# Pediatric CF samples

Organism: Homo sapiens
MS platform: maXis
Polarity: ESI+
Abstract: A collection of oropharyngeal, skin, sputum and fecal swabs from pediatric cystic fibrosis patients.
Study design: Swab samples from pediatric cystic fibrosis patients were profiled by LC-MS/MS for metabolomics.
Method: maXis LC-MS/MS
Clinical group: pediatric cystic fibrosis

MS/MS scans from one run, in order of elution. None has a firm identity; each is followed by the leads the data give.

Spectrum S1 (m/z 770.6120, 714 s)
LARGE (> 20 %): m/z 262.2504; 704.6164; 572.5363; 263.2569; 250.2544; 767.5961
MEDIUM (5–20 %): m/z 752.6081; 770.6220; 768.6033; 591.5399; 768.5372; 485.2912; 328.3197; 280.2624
The ion is C44H84NO9+.

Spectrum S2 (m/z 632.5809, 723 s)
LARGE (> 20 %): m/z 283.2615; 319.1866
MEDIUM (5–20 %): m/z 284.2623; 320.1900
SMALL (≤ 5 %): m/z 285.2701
Tentatively CCCCCCCCCCCCCCCC(=O)OCCOCCOCCOCCOCCCCCCCCCCCCC or a related isomer (C37H74O6, [M+NH4]+). Class: Fatty Acyls.
Chance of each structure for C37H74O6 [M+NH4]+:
- CCCCCCCCCCCCCCCC(=O)OCCOCCOCCOCCOCCCCCCCCCCCCC, p=39%
- other, p=61%
Peak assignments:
- 283.2615: C18H35O2+

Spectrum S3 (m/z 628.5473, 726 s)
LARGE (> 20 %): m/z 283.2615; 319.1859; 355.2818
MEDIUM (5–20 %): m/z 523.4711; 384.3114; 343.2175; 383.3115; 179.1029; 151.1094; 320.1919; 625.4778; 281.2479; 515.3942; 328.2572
Best ion formula, uncertain: C37H74NO6+.
Peak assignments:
- 523.4711: C33H63O4+
- 384.3114: C22H42NO4+
- 355.2818: C21H39O4+
- 283.2615: C18H35O2+
- 281.2479: C18H33O2+

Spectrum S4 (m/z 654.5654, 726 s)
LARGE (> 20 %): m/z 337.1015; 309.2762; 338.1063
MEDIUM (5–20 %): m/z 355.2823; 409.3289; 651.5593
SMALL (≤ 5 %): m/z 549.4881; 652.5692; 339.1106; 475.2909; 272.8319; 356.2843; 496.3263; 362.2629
Best ion formula, uncertain: C37H77NNaO6+. This ion alone may not settle the call.

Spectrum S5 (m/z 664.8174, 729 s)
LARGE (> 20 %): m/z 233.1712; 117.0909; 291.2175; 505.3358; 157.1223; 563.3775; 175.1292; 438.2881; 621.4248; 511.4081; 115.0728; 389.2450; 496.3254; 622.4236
Fragments with one fitting formula: 157.1223 C9H17O2+, 117.0909 C6H13O2+. No confident formula. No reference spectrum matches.

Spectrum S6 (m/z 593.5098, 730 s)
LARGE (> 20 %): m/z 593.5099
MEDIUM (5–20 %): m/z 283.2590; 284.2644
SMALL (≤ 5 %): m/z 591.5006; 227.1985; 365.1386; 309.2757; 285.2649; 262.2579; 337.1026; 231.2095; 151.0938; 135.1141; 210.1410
Best ion formula, uncertain: C35H70NaO5+. This ion alone may not settle the call.

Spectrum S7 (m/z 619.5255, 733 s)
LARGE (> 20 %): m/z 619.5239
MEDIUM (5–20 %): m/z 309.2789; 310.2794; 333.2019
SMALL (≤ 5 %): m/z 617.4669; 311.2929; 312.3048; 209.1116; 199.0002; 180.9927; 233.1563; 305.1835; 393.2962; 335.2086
Best ion formula, uncertain: C37H72NaO5+. This ion alone may not settle the call.

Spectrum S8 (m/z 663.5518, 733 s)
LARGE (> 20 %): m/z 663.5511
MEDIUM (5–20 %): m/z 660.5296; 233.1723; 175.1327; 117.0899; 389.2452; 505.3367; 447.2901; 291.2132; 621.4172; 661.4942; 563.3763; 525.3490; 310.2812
Best ion formula, uncertain: C41H75O6+. This scan alone may not settle the call.

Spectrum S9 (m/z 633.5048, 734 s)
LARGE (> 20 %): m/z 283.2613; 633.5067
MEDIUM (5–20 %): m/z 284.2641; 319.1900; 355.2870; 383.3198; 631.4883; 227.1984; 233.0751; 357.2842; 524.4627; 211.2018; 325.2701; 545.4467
Best ion formula, uncertain: C37H70NaO6+.
Peak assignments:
- 633.5067: precursor
- 325.2701: C18H38NaO3+
- 283.2613: C18H35O2+

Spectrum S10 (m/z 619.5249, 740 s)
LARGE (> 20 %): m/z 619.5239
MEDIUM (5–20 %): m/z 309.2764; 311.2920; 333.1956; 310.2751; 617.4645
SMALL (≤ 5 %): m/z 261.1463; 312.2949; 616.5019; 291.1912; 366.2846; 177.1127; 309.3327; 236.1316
Best ion formula, uncertain: C37H72NaO5+. This ion alone may not settle the call.

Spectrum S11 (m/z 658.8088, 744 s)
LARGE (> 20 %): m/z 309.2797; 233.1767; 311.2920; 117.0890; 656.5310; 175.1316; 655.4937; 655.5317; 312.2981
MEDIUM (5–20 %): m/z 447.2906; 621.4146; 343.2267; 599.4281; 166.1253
No confident formula. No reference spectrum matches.

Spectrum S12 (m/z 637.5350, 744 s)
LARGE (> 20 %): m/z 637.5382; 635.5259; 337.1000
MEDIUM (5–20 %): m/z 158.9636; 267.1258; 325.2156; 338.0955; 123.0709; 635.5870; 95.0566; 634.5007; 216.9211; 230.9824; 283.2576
Best ion formula, uncertain: C39H73O6+. This scan alone may not settle the call.

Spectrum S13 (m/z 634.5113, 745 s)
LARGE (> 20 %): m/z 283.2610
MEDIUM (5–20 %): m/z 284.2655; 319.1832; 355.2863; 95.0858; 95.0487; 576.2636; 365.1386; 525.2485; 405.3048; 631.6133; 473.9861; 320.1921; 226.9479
Fragments with one fitting formula: 95.0858 C7H11+. No confident formula. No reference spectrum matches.

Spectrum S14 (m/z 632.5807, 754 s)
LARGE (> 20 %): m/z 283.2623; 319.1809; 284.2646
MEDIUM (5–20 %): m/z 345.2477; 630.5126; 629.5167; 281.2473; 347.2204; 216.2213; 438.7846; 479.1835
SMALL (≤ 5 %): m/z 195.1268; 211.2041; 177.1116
Tentatively CCCCCCCCCCCCCCCC(=O)OCCOCCOCCOCCOCCCCCCCCCCCCC or a related isomer (C37H74O6, [M+NH4]+). Class: Fatty Acyls. This scan alone may not settle the call.
Chance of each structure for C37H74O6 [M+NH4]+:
- CCCCCCCCCCCCCCCC(=O)OCCOCCOCCOCCOCCCCCCCCCCCCC, p=36%
- other, p=64%
Peak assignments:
- 283.2623: C18H35O2+
- 281.2473: C18H33O2+
- 211.2041: C14H27O+

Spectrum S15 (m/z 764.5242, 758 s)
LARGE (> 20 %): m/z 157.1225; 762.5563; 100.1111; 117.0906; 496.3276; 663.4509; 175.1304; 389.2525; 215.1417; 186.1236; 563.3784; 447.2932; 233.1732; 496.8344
Fragments with one fitting formula: 157.1225 C9H17O2+, 100.1111 C6H14N+. No confident formula. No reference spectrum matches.

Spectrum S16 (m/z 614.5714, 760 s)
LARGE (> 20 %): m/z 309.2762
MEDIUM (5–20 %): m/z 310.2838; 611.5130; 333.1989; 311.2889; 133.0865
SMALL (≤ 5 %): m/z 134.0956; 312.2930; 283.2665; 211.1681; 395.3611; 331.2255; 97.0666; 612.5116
Best ion formula, uncertain: C37H76NO5+. This scan alone may not settle the call.

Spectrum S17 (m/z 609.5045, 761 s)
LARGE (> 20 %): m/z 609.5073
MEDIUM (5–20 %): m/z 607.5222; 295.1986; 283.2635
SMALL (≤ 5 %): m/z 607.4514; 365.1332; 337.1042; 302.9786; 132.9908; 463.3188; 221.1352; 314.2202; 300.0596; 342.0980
Best ion formula, uncertain: C37H69O6+. This scan alone may not settle the call.

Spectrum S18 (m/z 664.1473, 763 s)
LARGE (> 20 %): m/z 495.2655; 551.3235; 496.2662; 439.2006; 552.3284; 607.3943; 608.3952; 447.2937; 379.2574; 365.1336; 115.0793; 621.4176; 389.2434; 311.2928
No confident formula. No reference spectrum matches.

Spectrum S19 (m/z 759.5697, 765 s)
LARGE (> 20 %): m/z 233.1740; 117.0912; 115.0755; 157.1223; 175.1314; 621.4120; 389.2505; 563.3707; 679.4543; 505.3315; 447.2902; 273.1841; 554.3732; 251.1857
Tentatively the lipid PC 34:2 (C42H80NO8P, [M+H]+). The selected precursor is its M+1 isotope peak.

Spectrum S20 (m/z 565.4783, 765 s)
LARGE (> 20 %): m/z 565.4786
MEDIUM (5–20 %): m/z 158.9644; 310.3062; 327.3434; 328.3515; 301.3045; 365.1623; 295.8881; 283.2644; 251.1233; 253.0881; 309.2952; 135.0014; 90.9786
Best ion formula, uncertain: C33H66NaO5+. This ion alone may not settle the call.

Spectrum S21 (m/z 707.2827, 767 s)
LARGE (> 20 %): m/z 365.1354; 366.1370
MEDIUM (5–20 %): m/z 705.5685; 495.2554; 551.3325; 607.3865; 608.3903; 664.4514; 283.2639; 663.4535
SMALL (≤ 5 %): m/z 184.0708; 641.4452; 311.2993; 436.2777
Best ion formula, uncertain: C40H44NaO10+. This scan alone may not settle the call.

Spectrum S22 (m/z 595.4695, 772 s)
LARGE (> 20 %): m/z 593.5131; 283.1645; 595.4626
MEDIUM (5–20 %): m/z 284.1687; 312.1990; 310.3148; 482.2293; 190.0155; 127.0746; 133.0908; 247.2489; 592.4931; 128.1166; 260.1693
Best ion formula, uncertain: C39H63O4+. This scan alone may not settle the call. Much of the strong signal is not assigned to this ion.

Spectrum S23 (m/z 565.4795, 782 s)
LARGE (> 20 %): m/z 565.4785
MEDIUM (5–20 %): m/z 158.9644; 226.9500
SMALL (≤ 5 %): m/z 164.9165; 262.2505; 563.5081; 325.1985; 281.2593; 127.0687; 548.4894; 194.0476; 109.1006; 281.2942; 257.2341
Best ion formula, uncertain: C33H66NaO5+. This ion alone may not settle the call.

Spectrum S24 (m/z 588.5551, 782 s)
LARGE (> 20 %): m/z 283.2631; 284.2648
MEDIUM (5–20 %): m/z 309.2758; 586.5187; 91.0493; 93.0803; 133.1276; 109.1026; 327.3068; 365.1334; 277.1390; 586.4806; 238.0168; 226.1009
Likely formula C35H70O5 ([M+NH4]+, ion C35H74NO5+). This scan alone may not settle the call.
Chance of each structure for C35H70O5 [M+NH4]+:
- 2-[2-(2-tridecoxyethoxy)ethoxy]ethyl hexadecanoate, CCCCCCCCCCCCCCCC(=O)OCCOCCOCCOCCCCCCCCCCCCC, p=42%
- other, p=58%
Peak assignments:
- 283.2631: C18H35O2+

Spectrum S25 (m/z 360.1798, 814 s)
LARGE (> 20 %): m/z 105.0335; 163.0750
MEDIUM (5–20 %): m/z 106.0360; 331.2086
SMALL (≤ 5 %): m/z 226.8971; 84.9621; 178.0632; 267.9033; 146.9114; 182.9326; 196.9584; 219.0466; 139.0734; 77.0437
The ion is C20H26NO5+. This scan alone may not settle the call.
Peak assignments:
- 163.0750: C10H11O2+
- 105.0335: C7H5O+

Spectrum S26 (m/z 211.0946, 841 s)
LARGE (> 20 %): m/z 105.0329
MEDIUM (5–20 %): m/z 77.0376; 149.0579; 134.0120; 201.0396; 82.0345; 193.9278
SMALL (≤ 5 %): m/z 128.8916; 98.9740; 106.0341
Best ion formula, uncertain: C11H15O4+. The call may need more than this one scan.
Chance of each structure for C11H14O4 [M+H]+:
- 2-(2-Hydroxyethoxy)ethyl benzoate, O=C(OCCOCCO)c1ccccc1, p=46%
- other, p=54%
Peak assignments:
- 105.0329: C7H5O+
- 77.0376: C6H5+
